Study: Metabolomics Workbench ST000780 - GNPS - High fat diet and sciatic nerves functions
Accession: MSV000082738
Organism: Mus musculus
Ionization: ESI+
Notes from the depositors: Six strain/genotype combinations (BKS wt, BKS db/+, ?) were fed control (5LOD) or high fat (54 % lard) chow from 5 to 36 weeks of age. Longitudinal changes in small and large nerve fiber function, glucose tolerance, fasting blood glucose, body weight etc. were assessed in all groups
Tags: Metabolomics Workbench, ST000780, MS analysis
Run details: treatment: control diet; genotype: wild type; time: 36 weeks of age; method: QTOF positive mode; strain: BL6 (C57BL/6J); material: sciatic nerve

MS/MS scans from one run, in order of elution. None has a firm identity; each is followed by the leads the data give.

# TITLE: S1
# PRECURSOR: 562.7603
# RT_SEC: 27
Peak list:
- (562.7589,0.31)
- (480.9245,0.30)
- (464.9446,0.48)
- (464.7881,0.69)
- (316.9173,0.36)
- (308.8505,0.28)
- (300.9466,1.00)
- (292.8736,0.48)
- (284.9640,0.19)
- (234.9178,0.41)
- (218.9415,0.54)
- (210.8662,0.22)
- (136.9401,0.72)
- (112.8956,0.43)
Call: Likely inorganic or metal-containing ion.

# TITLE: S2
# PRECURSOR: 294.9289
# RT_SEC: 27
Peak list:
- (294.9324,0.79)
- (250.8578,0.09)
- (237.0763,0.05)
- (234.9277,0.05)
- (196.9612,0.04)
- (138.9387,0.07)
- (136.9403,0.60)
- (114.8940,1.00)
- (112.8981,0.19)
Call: Likely inorganic or metal-containing ion.

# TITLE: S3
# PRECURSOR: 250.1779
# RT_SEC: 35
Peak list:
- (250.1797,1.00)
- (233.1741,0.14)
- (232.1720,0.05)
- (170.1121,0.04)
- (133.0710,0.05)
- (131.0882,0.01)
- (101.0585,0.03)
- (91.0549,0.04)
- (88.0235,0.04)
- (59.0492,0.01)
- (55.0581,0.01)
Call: The ion is C13H25NNaO2+. Another ion of the same compound would help confirm this.

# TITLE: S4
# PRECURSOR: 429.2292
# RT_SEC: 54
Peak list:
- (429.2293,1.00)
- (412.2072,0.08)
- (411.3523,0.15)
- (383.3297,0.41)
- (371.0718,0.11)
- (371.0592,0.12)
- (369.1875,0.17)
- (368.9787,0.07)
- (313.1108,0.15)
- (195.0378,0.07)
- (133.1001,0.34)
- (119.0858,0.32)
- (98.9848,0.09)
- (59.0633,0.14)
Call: Best ion formula, uncertain: C25H33O6+. A better scan would help confirm this.

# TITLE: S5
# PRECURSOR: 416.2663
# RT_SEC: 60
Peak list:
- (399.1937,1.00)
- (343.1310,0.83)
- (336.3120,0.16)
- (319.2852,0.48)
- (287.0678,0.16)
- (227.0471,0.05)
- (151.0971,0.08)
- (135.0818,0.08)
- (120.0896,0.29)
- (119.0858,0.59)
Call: Best ion formula, uncertain: C18H42NO7S+. The call may need more than this one scan. Much of the strong signal is not assigned to this ion.

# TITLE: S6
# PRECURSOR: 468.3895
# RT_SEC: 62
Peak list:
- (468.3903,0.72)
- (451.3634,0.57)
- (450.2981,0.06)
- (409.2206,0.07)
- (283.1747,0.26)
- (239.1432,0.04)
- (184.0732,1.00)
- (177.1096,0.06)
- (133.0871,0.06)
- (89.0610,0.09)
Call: Precursor loses NH3 to 451.3634. Fragments with one fitting formula: 133.0871 C6H13O3+, 89.0610 C4H9O2+.

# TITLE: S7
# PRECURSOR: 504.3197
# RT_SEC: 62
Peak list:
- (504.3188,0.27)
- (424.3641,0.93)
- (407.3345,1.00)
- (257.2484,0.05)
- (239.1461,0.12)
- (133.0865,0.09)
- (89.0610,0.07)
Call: Precursor loses SO3 to 424.3641. Fragments with one fitting formula: 89.0610 C4H9O2+.

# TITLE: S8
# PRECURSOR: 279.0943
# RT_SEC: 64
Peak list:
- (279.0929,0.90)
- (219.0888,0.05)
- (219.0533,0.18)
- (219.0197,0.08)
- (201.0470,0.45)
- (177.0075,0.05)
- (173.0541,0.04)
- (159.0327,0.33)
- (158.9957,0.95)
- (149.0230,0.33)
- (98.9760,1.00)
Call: The ion is C18H16OP+. Much of the strong signal is not assigned to this ion.

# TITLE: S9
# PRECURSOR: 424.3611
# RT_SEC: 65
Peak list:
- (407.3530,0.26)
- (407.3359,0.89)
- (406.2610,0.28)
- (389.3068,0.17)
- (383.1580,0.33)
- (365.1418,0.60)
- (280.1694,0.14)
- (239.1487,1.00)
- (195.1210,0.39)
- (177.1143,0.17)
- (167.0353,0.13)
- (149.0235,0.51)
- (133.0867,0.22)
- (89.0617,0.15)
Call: Tentatively Laureth-5, CCCCCCCCCCCCOCCOCCOCCOCCOCCO or a related isomer (C22H46O6, [M+NH4]+).

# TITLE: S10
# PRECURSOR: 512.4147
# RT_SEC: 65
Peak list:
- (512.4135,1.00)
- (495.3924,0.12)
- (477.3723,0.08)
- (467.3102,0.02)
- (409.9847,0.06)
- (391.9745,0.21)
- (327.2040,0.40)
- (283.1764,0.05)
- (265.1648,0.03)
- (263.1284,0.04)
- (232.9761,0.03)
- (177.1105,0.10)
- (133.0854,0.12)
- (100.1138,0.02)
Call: Best ion formula, uncertain: C26H58NO8+. The call may need more than this one scan.
Ranked candidates for C26H54O8 [M+NH4]+: Dodecylheptaglycol, CCCCCCCCCCCCOCCOCCOCCOCCOCCOCCOCCO 0.39 | none of these 0.61
Fragment ions: 133.0854 C6H13O3+ | 265.1648 C12H25O6+ | 283.1764 C12H27O7+ | 327.2040 C14H31O8+ | 495.3924 C26H55O8+ loss of NH3 | 512.4135 C26H58NO8+ (precursor)

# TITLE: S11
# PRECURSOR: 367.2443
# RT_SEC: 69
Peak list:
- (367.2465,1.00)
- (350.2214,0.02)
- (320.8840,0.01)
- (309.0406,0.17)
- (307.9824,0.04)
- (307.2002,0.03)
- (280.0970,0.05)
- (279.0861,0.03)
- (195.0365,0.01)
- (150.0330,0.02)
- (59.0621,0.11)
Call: Best ion formula, uncertain: C19H36NaO5+. Another ion of the same compound would help confirm this.

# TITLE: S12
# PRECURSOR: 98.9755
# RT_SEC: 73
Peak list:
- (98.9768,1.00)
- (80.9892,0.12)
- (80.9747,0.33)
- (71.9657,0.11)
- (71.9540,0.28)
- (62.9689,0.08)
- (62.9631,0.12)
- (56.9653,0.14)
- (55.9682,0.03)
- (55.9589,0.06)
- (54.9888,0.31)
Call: Likely inorganic or metal-containing ion.

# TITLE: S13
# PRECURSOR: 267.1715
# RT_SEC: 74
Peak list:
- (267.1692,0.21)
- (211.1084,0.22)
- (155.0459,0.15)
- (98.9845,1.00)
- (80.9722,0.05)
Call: Tentative formulas, best first: C12H28O4P+ (45% of fragment height). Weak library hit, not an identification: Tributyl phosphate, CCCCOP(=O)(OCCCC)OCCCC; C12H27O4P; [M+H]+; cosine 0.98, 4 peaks.

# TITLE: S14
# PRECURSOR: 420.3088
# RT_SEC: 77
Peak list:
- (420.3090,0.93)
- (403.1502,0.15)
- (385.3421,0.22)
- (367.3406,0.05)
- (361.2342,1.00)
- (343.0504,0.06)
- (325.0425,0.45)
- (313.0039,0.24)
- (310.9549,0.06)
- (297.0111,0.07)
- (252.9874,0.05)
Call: Best ion formula, uncertain: C23H43NNaO4+. A better scan would help confirm this.

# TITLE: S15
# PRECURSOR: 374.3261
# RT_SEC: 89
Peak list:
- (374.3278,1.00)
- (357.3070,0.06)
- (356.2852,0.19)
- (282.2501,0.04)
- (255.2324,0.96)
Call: Tentative formulas, best first: C21H44NO4+ (42% of fragment height).

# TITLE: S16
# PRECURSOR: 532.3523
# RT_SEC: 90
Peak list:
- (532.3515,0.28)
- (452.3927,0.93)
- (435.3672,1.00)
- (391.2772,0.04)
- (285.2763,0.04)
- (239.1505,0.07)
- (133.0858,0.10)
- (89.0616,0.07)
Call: Tentatively CCCCCCCCCCCCCCOCCOCCOCCOCCOCCOS(=O)(=O)O or a related isomer (C24H50O9S, [M+NH4]+).
Ranked candidates for C24H50O9S [M+NH4]+: CCCCCCCCCCCCCCOCCOCCOCCOCCOCCOS(=O)(=O)O 0.55 | none of these 0.45
Fragment ions: 133.0858 C6H13O3+ | 239.1505 C10H23O6+ | 435.3672 C24H51O6+ loss of H3NO3S | 532.3515 C24H54NO9S+ (precursor)

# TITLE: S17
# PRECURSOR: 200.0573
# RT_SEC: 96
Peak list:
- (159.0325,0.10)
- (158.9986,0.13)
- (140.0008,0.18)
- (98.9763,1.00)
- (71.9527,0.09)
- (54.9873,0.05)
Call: Likely calcium adduct ion: CaC7H14NO3+.

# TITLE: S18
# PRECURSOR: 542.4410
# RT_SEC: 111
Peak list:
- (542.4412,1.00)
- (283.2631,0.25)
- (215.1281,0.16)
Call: Tentative formulas, best first: C31H60NO6+ (82% of fragment height). If C31H60NO6+: assigned ions: 283.2631 C18H35O2+, 215.1281 C11H19O4+.

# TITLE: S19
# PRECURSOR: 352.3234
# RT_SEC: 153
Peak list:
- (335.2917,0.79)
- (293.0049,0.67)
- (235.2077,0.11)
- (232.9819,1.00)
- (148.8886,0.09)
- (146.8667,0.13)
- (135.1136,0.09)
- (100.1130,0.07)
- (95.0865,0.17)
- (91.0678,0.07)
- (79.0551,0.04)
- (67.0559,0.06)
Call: Fragments with one fitting formula: 100.1130 C6H14N+, 95.0865 C7H11+.

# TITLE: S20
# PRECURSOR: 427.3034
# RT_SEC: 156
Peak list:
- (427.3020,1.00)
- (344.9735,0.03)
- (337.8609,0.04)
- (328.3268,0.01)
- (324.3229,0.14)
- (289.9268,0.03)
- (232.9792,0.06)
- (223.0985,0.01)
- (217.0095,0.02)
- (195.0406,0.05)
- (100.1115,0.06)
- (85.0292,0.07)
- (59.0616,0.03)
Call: The ion is C22H44NaO6+. Another ion of the same compound would help confirm this.

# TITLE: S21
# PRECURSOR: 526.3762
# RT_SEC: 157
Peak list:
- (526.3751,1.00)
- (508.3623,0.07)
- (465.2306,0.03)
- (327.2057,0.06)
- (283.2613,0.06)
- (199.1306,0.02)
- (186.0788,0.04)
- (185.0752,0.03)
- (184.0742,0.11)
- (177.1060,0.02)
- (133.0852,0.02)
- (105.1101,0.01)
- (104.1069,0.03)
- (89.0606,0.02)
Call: The ion is C26H55NO7P+. The selected precursor is its M+2 isotope peak.

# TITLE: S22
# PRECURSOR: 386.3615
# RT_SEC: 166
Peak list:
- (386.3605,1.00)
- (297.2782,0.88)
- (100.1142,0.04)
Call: Tentative formulas, best first: C23H48NO3+ (52% of fragment height). If right, neutral C23H47NO3, [M+H]+.

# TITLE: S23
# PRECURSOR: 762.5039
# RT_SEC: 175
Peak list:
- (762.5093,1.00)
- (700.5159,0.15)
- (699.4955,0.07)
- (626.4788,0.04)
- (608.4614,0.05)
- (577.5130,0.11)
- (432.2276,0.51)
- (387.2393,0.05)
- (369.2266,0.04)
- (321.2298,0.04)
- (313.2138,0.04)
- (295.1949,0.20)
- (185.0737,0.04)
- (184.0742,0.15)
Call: Best ion formula, uncertain: C43H73NO8P+. The call may need more than this one scan.
Fragment ions: 184.0742 C5H15NO4P+ | 295.1949 C20H25NO+• | 313.2138 C14H34O5P+ | 432.2276 C21H37O7P+• | 762.5093 C43H73NO8P+ (precursor)

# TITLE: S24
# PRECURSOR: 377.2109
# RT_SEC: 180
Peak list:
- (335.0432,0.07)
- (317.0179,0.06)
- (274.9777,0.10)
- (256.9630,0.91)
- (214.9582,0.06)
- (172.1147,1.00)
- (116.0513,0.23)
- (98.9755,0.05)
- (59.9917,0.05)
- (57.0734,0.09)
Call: Best ion formula, uncertain: C18H37N2S3+. Much of the strong signal is not assigned to this ion.

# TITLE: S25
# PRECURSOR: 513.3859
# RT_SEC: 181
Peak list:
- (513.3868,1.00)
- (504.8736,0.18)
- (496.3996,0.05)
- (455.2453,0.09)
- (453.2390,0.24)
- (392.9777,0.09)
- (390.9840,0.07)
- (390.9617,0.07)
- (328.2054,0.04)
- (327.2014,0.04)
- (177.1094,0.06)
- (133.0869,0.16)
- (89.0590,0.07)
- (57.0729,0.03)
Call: Fragments with one fitting formula: 133.0869 C6H13O3+, 89.0590 C4H9O2+. Often a marker: 133.0869 (polyethylene glycol unit), 89.0590 (polyethylene glycol unit); isomers are possible.

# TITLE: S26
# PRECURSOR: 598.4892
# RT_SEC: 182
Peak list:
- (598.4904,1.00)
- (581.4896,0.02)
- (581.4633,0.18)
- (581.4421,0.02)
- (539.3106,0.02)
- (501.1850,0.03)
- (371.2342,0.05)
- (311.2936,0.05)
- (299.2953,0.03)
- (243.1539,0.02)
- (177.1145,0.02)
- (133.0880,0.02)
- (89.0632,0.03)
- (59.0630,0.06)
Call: Ion C31H68NO9+, likely [M+NH4]+ of C31H64O9; structure open. A better scan would help confirm this.
Ranked candidates for C31H64O9 [M+NH4]+: CCCCCCCCCCCCCCCOCCOCCOCCOCCOCCOCCOCCOCCO 0.33 | CC(C)CCCC(C)CCCC(C)CCOCCOCCOCCOCCOCCOCCOCCOCCO 0.03 | none of these 0.64
Fragment ions: 299.2953 C19H39O2+ | 311.2936 C20H39O2+ | 581.4633 C31H65O9+ loss of NH3 | 598.4904 C31H68NO9+ (precursor)

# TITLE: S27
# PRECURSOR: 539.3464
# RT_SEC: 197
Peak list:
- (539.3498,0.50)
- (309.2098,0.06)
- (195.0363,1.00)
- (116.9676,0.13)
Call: Ion C27H52N2NaO5S+, likely [M+Na]+ of C27H52N2O5S; structure open. Another ion of the same compound would help confirm this.
Fragment ions: 195.0363 C9H9NO2S+• | 309.2098 C15H33O4S+ | 539.3498 C27H52N2NaO5S+ (precursor)

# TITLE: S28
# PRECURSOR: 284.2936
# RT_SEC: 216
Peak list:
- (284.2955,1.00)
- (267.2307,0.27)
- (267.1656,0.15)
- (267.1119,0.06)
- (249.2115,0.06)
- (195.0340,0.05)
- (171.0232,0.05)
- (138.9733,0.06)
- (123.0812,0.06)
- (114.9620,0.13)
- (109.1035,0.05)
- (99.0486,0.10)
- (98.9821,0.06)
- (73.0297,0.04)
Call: Best ion formula, uncertain: C18H38NO+.

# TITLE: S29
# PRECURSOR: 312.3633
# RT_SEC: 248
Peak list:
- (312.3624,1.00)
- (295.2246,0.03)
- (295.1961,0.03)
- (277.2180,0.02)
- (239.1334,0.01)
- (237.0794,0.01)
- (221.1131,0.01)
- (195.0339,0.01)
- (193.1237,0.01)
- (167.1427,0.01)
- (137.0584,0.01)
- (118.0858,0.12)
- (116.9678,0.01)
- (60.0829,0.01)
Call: Best ion formula, uncertain: C21H46N+.
